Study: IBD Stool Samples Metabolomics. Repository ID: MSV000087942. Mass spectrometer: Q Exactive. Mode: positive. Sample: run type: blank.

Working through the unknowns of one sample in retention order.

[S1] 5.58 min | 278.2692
57.0704 84 C4H9+
59.0496 53 C3H7O+
64.9779 19
69.0702 14 C5H9+
71.0858 86 C5H11+
80.9481 98
83.0858 15 C6H11+ loss of C9H25NO3
85.1014 55 C6H13+ loss of C9H23NO3
89.0598 14
90.9768 63
95.0855 18 C7H11+ loss of C8H25NO3
97.0650 19 C6H9O+ loss of C9H27NO2
99.1171 15 C7H15+ loss of C8H21NO3
103.0756 49 C5H11O2+ loss of C10H25NO
107.0704 16 C4H11O3+ loss of C11H25N
109.1013 16 C8H13+ loss of C7H23NO3
121.1014 12 C9H13+ loss of C6H23NO3
145.1018 13
149.0236 100
219.0572 48
223.0757 17
261.2419 13
What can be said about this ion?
C15H36NO3+; most likely C15H32O3 as [M+NH4]+. No structure assigned. Likely class: Organooxygen compounds.
Possible structures for C15H32O3 [M+NH4]+ (probability): 1-[2-(2-methoxyethoxy)ethoxy]decane, CCCCCCCCCCOCCOCCOC, p=0.15; something else, p=0.85

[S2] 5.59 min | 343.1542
95.0491 1
105.0337 73 C7H5O+
106.0370 6
163.0755 100 C10H11O2+ loss of C10H12O3
164.0790 11
Which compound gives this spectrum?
[M+H]+ of C20H22O5; best candidate, uncertain: Di(propylene glycol) dibenzoate, CC(COCC(C)OC(=O)c1ccccc1)OC(=O)c1ccccc1. Likely class: Benzene and substituted derivatives.
Possible structures for C20H22O5 [M+H]+ (probability): Di(propylene glycol) dibenzoate, CC(COCC(C)OC(=O)c1ccccc1)OC(=O)c1ccccc1, p=0.61; 2-(2-benzoyloxypropoxy)propyl benzoate, CC(COC(=O)c1ccccc1)OCC(C)OC(=O)c1ccccc1, p=0.11; 3-(3-benzoyloxypropoxy)propyl benzoate, O=C(OCCCOCCCOC(=O)c1ccccc1)c1ccccc1, p=0.10; 2-(1-benzoyloxypropan-2-yloxy)propyl benzoate, CC(COC(=O)c1ccccc1)OC(C)COC(=O)c1ccccc1, p=0.09; something else, p=0.09

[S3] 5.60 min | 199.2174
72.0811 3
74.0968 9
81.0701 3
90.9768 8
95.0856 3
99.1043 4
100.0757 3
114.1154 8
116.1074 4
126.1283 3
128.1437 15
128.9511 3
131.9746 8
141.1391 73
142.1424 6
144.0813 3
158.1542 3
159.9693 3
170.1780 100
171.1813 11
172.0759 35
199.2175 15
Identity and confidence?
Fragments with one fitting formula: 141.1391 C8H17N2+, 128.1437 C8H18N+, 74.0968 C4H12N+.

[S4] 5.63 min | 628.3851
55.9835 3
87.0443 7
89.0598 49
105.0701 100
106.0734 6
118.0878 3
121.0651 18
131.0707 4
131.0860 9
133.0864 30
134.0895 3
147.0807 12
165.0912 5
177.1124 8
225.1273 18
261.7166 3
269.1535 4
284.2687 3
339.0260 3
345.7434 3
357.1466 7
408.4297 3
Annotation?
Candidate ion formulas, none certain: C36H54NO8+ (76% of fragment height). If C36H54NO8+: peaks explained: 269.1535 C18H21O2+, 225.1273 C16H17O+, 165.0912 C10H13O2+, 147.0807 C10H11O+, 131.0860 C10H11+, 131.0707 C6H11O3+, 121.0651 C8H9O+, 105.0701 C8H9+, 87.0443 C4H7O2+.

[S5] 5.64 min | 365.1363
57.0704 4 C4H9+
59.0497 1
71.0859 3 C5H11+
80.9482 3
81.0701 1
83.0857 1
85.1014 2 C6H13+
89.0599 29
90.9767 4
95.0856 1 C7H11+
107.0705 1 C4H11O3+
123.0808 1 C8H11O+
133.0864 13
143.1065 1
151.0969 3 C6H15O4+
177.1127 3
195.1234 24
243.0994 4 C13H16NaO3+ loss of C7H6O2
306.6704 1
331.2643 1
349.2966 2
365.1365 100 C20H22NaO5+ (precursor)
Identity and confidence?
Ion formula probably C20H22NaO5+.

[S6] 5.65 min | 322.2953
55.0549 5 C4H7+
57.0704 24 C4H9+
59.0497 7 C3H7O+
69.0703 6 C5H9+
71.0859 19 C5H11+
81.0702 6 C6H9+
83.0858 8 C6H11+
85.0652 8 C5H9O+
85.1015 16 C6H13+
89.0599 97
90.0634 8
90.9770 5
95.0859 14 C7H11+
105.0703 5 C8H9+
107.0705 7 C4H11O3+
109.1016 13 C8H13+
111.1173 7 C8H15+
113.0965 5 C7H13O+
133.0866 13
151.0968 100 C6H15O4+ loss of C11H25N
165.1126 9 C7H17O4+ loss of C10H23N
305.2115 5
Which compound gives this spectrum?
[M+NH4]+ of C17H36O4; a weak lead is 2-[2-(2-undecoxyethoxy)ethoxy]ethanol, CCCCCCCCCCCOCCOCCOCCO or something close to it.
Possible structures for C17H36O4 [M+NH4]+ (probability): 2-[2-(2-undecoxyethoxy)ethoxy]ethanol, CCCCCCCCCCCOCCOCCOCCO, p=0.69; something else, p=0.31

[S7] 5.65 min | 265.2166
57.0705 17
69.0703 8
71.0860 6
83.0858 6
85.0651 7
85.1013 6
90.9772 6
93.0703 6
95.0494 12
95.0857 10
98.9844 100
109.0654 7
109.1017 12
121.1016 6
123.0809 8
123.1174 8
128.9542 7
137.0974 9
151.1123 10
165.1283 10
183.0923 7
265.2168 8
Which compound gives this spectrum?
Ion formula C17H29O2+; adduct and structure open. Some main peaks are unassigned, so the spectrum may be mixed.

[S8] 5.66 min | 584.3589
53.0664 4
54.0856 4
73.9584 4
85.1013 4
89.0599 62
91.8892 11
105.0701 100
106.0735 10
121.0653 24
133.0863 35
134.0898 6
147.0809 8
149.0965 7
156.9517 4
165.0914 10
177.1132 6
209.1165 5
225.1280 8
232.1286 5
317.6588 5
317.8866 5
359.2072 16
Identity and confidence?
Candidate ion formulas, none certain: C34H50NO7+ (66% of fragment height). If C34H50NO7+: main product ions: 359.2072 C18H31O7+, 225.1280 C16H17O+, 165.0914 C10H13O2+, 149.0965 C10H13O+, 147.0809 C10H11O+, 121.0653 C8H9O+, 105.0701 C8H9+, 85.1013 C6H13+.

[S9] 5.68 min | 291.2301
57.0704 21 C4H9+
58.0197 4
69.0339 5 C4H5O+
69.9644 4
71.0858 11 C5H11+
81.0702 8 C6H9+
85.1014 16 C6H13+
89.0598 19
90.9768 10
91.8888 8
93.0699 8 C7H9+ loss of C10H23NaO2
95.0856 7 C7H11+ loss of C10H21NaO2
109.1014 8 C8H13+ loss of C9H19NaO2
111.0807 6 C7H11O+ loss of C10H21NaO
138.0925 5
149.0234 6
151.1119 6 C10H15O+ loss of C7H17NaO
169.1620 6
245.1904 7
270.7162 6
287.1999 6
291.2296 100 C17H32NaO2+ (precursor)
Which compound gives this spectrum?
C17H32NaO2+; most likely C17H32O2 as [M+Na]+. No structure assigned. This ion alone may not settle the call.

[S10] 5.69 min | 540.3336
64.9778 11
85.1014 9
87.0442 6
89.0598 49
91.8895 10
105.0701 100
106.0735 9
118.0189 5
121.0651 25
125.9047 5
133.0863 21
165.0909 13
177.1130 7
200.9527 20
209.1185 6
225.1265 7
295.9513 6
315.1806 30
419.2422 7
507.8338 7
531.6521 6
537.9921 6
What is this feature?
Fragments with one fitting formula: 133.0863 C6H13O3+, 121.0651 C8H9O+, 105.0701 C8H9+, 89.0598 C4H9O2+, 87.0442 C4H7O2+, 85.1014 C6H13+.

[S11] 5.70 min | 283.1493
57.0704 22 C4H9+
69.0703 8 C5H9+
71.0858 6 C5H11+
80.9480 40
81.0700 8 C6H9+
83.0858 9 C6H11+
89.0598 8
90.9768 17
91.8897 5
95.0492 10
95.0856 16 C7H11+ loss of C5H17O3PS
107.0858 9 C8H11+ loss of C4H17O3PS
111.0807 5
114.9616 100 H4O3PS+ loss of C12H24
121.1015 5 C9H13+ loss of C3H15O3PS
123.0806 7
123.1172 7 C9H15+ loss of C3H13O3PS
135.1171 5 C10H15+ loss of C2H13O3PS
171.0240 54 C4H12O3PS+ loss of C8H16
172.1700 8
227.0862 5 C8H20O3PS+ loss of C4H8
231.0394 5
Identity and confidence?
C12H28O3PS+; most likely C12H27O3PS as [M+H]+. No structure assigned.

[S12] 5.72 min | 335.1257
55.0547 5 C4H7+
57.0704 30 C4H9+
69.0702 6 C5H9+
71.0859 31 C5H11+
80.9481 10
85.1013 19 C6H13+
89.0598 79
90.9767 18
93.0701 6 C7H9+
97.0649 5 C6H9O+
107.0705 11 C4H11O3+
117.9848 5
124.9527 5
133.0862 13
149.0237 9 C8H5O3+ loss of C11H15NaO
151.0967 100
158.9641 7
188.2133 5
194.0008 5
256.8671 5
319.2847 9
335.1260 71 C19H20NaO4+ (precursor)
Identity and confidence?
Ion formula C19H20NaO4+; adduct and structure open. Likely class: Benzene and substituted derivatives. This ion alone may not settle the call.

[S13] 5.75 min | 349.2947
52.0222 6
57.0704 37 C4H9+
69.0703 7 C5H9+
71.0859 36 C5H11+
82.9452 7
83.0856 7 C6H11+
85.0650 11 C5H9O+
85.1014 34 C6H13+
89.0598 100
90.9768 11
95.0857 8 C7H11+
99.0440 8 C5H7O2+
107.0705 14 C4H11O3+
107.0858 8 C8H11+
123.1171 9 C9H15+
133.0863 29
151.0968 13 C6H15O4+ loss of C13H26O
195.1239 13 C8H19O5+ loss of C11H22
220.9243 7
227.2007 82
228.2043 9
298.8123 8
Identity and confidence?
[M+H]+ of C19H40O5; a weak lead is 2-[2-[2-(2-undecoxyethoxy)ethoxy]ethoxy]ethanol, CCCCCCCCCCCOCCOCCOCCOCCO or something close to it. Likely class: Organooxygen compounds.
Possible structures for C19H40O5 [M+H]+ (probability): 2-[2-[2-(2-undecoxyethoxy)ethoxy]ethoxy]ethanol, CCCCCCCCCCCOCCOCCOCCOCCO, p=0.66; something else, p=0.34

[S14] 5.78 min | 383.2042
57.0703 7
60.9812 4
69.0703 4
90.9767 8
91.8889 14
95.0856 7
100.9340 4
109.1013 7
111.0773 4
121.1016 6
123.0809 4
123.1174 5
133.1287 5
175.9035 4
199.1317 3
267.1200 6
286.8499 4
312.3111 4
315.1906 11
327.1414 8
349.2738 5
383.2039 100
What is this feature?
Ion formula probably C18H32NaO7+.

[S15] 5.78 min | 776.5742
51.0267 3
73.0288 4 C3H5O2+
87.0443 10 C4H7O2+
89.0598 100 C4H9O2+
91.8904 10
133.0863 55 C6H13O3+
134.0898 5
177.1122 7 C8H17O4+
232.2811 5
249.0039 4
281.1245 4
323.8011 4
368.1836 5
528.9569 5
Identity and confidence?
Ion formula probably C38H82NO14+. Likely class: Organooxygen compounds.
Possible structures for C38H78O14 [M+NH4]+ (probability): CCCCCCCCCCCCOCCOCCOCCOCCOCCOCCOCCOCCOCCOCCOCCOCCOCCO, p=0.42; something else, p=0.58

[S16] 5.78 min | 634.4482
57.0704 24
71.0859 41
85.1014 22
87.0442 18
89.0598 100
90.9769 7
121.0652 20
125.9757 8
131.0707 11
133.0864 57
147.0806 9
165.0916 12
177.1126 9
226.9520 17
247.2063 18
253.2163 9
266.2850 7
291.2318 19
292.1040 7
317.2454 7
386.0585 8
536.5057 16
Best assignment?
Fragments with one fitting formula: 165.0916 C10H13O2+, 133.0864 C6H13O3+, 131.0707 C6H11O3+, 121.0652 C8H9O+, 89.0598 C4H9O2+, 87.0442 C4H7O2+, 85.1014 C6H13+, 71.0859 C5H11+, 57.0704 C4H9+.

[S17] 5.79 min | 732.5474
54.0258 2
73.0799 2
87.0442 13 C4H7O2+
89.0598 100 C4H9O2+
90.0632 5
117.0914 2
131.0706 3
133.0863 57 C6H13O3+
134.0898 4
155.0631 3
177.1124 16 C8H17O4+
200.1537 2
210.1979 2
321.3880 2
Best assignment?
[M+NH4]+ of C36H74O13; a weak lead is CCCCCCCCCCCCOCCOCCOCCOCCOCCOCCOCCOCCOCCOCCOCCOCCO or something close to it. Likely class: Organooxygen compounds.
Possible structures for C36H74O13 [M+NH4]+ (probability): CCCCCCCCCCCCOCCOCCOCCOCCOCCOCCOCCOCCOCCOCCOCCOCCO, p=0.52; something else, p=0.48

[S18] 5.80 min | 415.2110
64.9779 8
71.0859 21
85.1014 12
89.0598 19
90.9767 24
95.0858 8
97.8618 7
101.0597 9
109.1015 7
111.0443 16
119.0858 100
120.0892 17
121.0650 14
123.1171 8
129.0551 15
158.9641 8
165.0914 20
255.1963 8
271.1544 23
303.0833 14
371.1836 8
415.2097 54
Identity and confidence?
Fragments with one fitting formula: 165.0914 C10H13O2+, 129.0551 C6H9O3+, 123.1171 C9H15+, 121.0650 C8H9O+, 119.0858 C9H11+, 111.0443 C6H7O2+, 109.1015 C8H13+, 101.0597 C5H9O2+, 95.0858 C7H11+, 89.0598 C4H9O2+, 85.1014 C6H13+, 71.0859 C5H11+.

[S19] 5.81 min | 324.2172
57.0704 10 C4H9+
67.0546 10 C5H7+
69.0703 11 C5H9+
71.0860 6 C5H11+
74.9463 6
81.0701 21 C6H9+
83.0857 10 C6H11+
85.1015 6 C6H13+
89.0598 10
95.0857 27 C7H11+
95.0883 5
109.1014 10 C8H13+
121.1015 10 C9H13+
123.1171 12 C9H15+
133.0858 5
137.1325 8 C10H17+ loss of C8H13NO4
149.0236 100 C8H5O3+ loss of C10H25NO
149.1334 7 C11H17+ loss of C7H13NO4
151.1485 5 C11H19+ loss of C7H11NO4
205.0859 6
295.0700 5
307.2635 12
What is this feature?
[M+NH4]+ of C18H26O4; a weak lead is 2-O-(3-methylbutyl) 1-O-pentyl benzene-1,2-dicarboxylate, CCCCCOC(=O)c1ccccc1C(=O)OCCC(C)C or something close to it.

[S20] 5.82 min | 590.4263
57.0705 8 C4H9+
71.0859 37 C5H11+
72.9440 5
85.1015 26 C6H13+
87.0443 15 C4H7O2+
88.9918 5
89.0598 100
90.0632 7
91.8890 10
107.0707 7 C4H11O3+
121.0654 17 C8H9O+
133.0864 50
147.0812 10 C10H11O+
152.9117 6
163.1120 6 C11H15O+
165.0915 17 C10H13O2+
177.1133 9
194.1461 6
247.2064 21 C17H27O+
291.2329 21 C19H31O2+
328.0430 7
338.7691 8
Best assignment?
[M+NH4]+ of C31H56O9; a weak lead is CCCCCCCCCc1ccc(OCCOCCOCCOCCOCCOCCOCCOCCO)cc1 or something close to it.
Possible structures for C31H56O9 [M+NH4]+ (probability): CCCCCCCCCc1ccc(OCCOCCOCCOCCOCCOCCOCCOCCO)cc1, p=0.42; CCCCCCC(C)(C)c1ccc(OCCOCCOCCOCCOCCOCCOCCOCCO)cc1, p=0.07; CCC(C)CCC(CC)c1ccc(OCCOCCOCCOCCOCCOCCOCCOCCO)cc1, p=0.03; something else, p=0.48

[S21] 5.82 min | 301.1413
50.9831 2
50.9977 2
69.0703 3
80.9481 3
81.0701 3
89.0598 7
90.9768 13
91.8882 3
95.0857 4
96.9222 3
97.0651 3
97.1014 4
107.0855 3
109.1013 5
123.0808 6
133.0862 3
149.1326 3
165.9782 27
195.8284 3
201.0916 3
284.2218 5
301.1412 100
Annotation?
Ion formula C16H22NaO4+; adduct and structure open. This ion alone may not settle the call.

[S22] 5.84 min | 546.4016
57.0704 15 C4H9+
64.9779 5
71.0859 32 C5H11+
85.1013 15 C6H13+
87.0443 12 C4H7O2+
89.0599 100
91.8905 5
93.0700 7 C7H9+
121.0651 35 C8H9O+
133.0864 47
134.0899 6
147.0807 11 C10H11O+
149.0963 6 C10H13O+
165.0914 19 C10H13O2+
177.1127 11
185.9711 5
209.1176 6 C12H17O3+
247.2056 13 C17H27O+
291.2318 22 C19H31O2+
342.2085 5
403.2332 8 C20H35O8+ loss of C9H21N
529.3729 6 C29H53O8+ loss of NH3
Which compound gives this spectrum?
[M+NH4]+ of C29H52O8; best candidate, uncertain: CCCCCCCCCc1ccc(OCCOCCOCCOCCOCCOCCOCCO)cc1. Likely class: Phenol ethers.
Possible structures for C29H52O8 [M+NH4]+ (probability): CCCCCCCCCc1ccc(OCCOCCOCCOCCOCCOCCOCCO)cc1, p=0.54; CCCCCCC(C)(C)c1ccc(OCCOCCOCCOCCOCCOCCOCCO)cc1, p=0.09; CCC(C)CCC(CC)c1ccc(OCCOCCOCCOCCOCCOCCOCCO)cc1, p=0.04; something else, p=0.33
